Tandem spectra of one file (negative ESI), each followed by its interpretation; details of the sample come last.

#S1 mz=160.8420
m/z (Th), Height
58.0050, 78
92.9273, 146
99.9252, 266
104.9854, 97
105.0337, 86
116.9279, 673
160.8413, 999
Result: Likely inorganic or metal-containing ion. It comes off at 797 s. CE 35.

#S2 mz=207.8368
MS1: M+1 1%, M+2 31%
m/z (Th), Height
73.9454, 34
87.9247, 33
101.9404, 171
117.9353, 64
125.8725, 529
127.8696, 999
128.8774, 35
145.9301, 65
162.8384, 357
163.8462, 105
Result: Likely inorganic or metal-containing ion. It comes off at 797 s. CE 35.

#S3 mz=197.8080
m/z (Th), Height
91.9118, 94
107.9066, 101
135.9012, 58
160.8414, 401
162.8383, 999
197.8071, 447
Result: Likely inorganic or metal-containing ion. It comes off at 797 s. CE 35.

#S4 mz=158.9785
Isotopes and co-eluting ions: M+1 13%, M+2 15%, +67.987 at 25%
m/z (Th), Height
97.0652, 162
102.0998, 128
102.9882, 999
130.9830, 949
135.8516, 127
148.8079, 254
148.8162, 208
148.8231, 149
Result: Likely magnesium adduct ion: MgC3H3O6-. It comes off at 796 s. CE 35.

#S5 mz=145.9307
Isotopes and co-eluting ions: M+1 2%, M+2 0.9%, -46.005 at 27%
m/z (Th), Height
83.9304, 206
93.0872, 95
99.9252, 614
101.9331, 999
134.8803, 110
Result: Likely inorganic or metal-containing ion. It comes off at 797 s. CE 35.

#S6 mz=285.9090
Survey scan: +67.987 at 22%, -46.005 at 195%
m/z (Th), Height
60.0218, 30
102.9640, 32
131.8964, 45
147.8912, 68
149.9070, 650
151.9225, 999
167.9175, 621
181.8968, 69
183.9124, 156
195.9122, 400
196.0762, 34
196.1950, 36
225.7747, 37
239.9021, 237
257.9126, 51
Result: Likely inorganic or metal-containing ion. It comes off at 796 s. CE 35.

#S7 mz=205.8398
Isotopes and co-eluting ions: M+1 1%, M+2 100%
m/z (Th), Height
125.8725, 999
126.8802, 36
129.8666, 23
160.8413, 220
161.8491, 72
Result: Likely inorganic or metal-containing ion. It comes off at 796 s. CE 35.

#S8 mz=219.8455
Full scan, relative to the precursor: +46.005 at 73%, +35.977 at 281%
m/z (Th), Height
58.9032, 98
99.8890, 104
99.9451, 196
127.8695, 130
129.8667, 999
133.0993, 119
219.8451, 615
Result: Likely inorganic or metal-containing ion. It comes off at 797 s. CE 35.

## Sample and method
Sample origin: Homo sapiens
Acquired on: Thermo Fusion Tribrid Orbitrap
Sample: treatment: after FMT-AID; material: colon biopsy; clinical group: ulcerative colitis; factor: Post-FMT; sample source: Biopsy
Title: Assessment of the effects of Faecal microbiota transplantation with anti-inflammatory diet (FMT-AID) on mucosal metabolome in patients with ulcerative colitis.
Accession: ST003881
